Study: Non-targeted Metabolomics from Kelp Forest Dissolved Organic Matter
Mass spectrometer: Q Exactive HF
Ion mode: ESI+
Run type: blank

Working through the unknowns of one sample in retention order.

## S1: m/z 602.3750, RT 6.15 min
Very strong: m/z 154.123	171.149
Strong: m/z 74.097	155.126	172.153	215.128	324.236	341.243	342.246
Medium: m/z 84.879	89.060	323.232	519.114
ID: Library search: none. Formula: undetermined. Low-mass fragments fit 171.149 C9H19N2O+, 154.123 C9H16NO+, 89.060 C4H9O2+, 74.097 C4H12N+.

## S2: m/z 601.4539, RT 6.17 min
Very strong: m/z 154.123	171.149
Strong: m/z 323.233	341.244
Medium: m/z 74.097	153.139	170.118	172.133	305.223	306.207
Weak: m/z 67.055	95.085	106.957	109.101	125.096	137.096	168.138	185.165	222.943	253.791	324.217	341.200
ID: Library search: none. Formula: undetermined. Low-mass fragments fit 171.149 C9H19N2O+, 170.118 C9H16NO2+, 154.123 C9H16NO+, 153.139 C9H17N2+, 74.097 C4H12N+.

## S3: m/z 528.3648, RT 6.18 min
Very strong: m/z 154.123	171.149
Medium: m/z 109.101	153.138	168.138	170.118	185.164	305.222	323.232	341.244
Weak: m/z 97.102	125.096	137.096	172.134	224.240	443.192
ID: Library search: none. Candidate ion formulas, none certain: C27H50N3O7+ (78% of fragment height). Low-mass fragments fit 171.149 C9H19N2O+, 170.118 C9H16NO2+, 154.123 C9H16NO+, 109.101 C8H13+.

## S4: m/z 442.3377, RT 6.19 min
Very strong: m/z 59.050 [C3H7O+]
Strong: m/z 117.091 [C6H13O2+]	217.096
Medium: m/z 57.034 [C3H5O+]	74.097	217.071	303.338
Weak: m/z 51.026	55.969	191.861	272.912	277.247	335.254	353.096
ID: Tentatively PPG (7), CC(O)COC(C)COC(C)COC(C)COC(C)COC(C)COC(C)CO (C21H44O8, [M+NH4]+). Class: Organooxygen compounds.
Candidates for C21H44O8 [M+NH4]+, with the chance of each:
- PPG (7), CC(O)COC(C)COC(C)COC(C)COC(C)COC(C)COC(C)CO 61%
- not listed 39%

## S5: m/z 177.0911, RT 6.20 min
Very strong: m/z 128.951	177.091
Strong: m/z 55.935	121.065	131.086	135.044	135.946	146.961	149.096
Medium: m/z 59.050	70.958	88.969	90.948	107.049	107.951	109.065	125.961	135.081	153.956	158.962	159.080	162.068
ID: Ion formula C11H13O2+; adduct and structure open. Possibly formed in the source.

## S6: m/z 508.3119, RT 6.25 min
Very strong: m/z 89.060 [C4H9O2+ (piece *CCOCCO)]	121.065 [C8H9O+ (piece *CCOc1ccccc1)]
Strong: m/z 93.070 [C7H9+]	133.086 [C6H13O3+ (piece *CCOCCOCCO)]	165.091 [C10H13O2+ (piece *CCOCCOc1ccccc1)]
Medium: m/z 87.045 [C4H7O2+]	91.055 [C7H7+]	147.080 [C10H11O+]	177.112 [C8H17O4+ (piece *CCOCCOCCOCCO)]	209.117 [C12H17O3+ (piece *CCOCCOCCOc1ccccc1)]
Weak: m/z 53.039	73.066	95.049	103.055	105.045	119.049	119.086	131.071	149.096
ID: Likely OCCOCCOCCOCCOCCOCCOCCOCCOCCOc1ccccc1 (C24H42O10, [M+NH4]+).
Candidates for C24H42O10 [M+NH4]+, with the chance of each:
- OCCOCCOCCOCCOCCOCCOCCOCCOCCOc1ccccc1 76%
- not listed 24%

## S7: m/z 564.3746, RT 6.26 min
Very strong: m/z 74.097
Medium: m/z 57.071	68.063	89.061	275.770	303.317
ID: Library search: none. Candidate ion formulas, none certain: C28H54NO10+ (51% of fragment height). Low-mass fragments fit 74.097 C4H12N+.

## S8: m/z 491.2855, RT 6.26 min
Very strong: m/z 89.060 [C4H9O2+ (piece *CCOCCO)]	121.065 [C8H9O+ (piece *CCOc1ccccc1)]
Strong: m/z 93.070 [C7H9+]	133.086 [C6H13O3+ (piece *CCOCCOCCO)]	165.092 [C10H13O2+ (piece *CCOCCOc1ccccc1)]	218.048
Medium: m/z 91.055 [C7H7+]	119.050 [C8H7O+]	147.081 [C10H11O+]	209.118 [C12H17O3+ (piece *CCOCCOCCOc1ccccc1)]	303.335
ID: Likely OCCOCCOCCOCCOCCOCCOCCOCCOCCOc1ccccc1 (C24H42O10, [M+H]+).
Candidates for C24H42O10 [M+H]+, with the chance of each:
- OCCOCCOCCOCCOCCOCCOCCOCCOCCOc1ccccc1 72%
- not listed 28%
